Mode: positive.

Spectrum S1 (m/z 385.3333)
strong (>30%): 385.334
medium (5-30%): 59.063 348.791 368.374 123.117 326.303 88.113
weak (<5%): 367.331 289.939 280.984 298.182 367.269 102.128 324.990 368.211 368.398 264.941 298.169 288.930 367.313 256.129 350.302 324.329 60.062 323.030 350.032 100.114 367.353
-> Low-mass fragments fit 102.128 C6H16N+, 88.113 C5H14N+. Elutes at 176 s.

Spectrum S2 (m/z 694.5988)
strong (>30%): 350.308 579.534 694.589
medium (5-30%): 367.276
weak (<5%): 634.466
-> Formula candidates: C42H80NO6+ (score 0.55, explains 76%). Under C42H80NO6+: main product ions: 579.534 C37H71O4+, 350.308 C22H40NO2+. Elutes at 189 s.

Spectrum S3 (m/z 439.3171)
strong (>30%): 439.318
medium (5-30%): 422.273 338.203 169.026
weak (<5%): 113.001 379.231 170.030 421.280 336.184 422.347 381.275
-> Tentative composition C22H48O6P+. Elutes at 192 s.

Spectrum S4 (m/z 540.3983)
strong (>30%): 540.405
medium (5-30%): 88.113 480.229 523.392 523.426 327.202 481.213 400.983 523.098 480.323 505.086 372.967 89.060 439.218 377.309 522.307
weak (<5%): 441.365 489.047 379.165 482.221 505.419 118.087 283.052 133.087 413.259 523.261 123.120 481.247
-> Low-mass fragments fit 118.087 C5H12NO2+, 89.060 C4H9O2+, 88.113 C5H14N+. Possible markers: 89.060 (polyethylene glycol unit). Elutes at 198 s.

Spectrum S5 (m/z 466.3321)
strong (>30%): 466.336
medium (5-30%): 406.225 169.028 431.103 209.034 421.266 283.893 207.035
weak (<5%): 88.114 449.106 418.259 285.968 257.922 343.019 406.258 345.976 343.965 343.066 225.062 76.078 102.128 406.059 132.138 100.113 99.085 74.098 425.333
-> Low-mass fragments fit 132.138 C7H18NO+, 102.128 C6H16N+, 100.113 C6H14N+, 88.114 C5H14N+. Elutes at 199 s.

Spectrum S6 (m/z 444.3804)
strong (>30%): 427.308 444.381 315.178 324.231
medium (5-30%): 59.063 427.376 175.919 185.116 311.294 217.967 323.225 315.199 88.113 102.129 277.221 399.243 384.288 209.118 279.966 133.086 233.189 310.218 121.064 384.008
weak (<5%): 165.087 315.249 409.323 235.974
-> Low-mass fragments fit 102.129 C6H16N+, 88.113 C5H14N+. Elutes at 203 s.

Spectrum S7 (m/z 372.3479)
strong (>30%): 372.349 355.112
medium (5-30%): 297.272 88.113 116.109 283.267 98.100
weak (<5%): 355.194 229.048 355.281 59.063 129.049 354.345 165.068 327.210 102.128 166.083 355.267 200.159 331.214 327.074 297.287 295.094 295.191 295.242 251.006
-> Tentative composition C22H46NO3+. This scan alone may not settle the call. Elutes at 206 s.

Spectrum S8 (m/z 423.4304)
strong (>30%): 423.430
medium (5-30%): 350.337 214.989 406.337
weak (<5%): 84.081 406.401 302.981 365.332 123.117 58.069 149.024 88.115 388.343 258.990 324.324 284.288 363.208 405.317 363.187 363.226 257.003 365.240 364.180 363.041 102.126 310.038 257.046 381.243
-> Tentative composition C27H55N2O+. Elutes at 217 s.

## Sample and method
Species: Mus musculus
Enos background: +/+
Genotype: db/db
Material: retina
Health: diabetic
Dataset: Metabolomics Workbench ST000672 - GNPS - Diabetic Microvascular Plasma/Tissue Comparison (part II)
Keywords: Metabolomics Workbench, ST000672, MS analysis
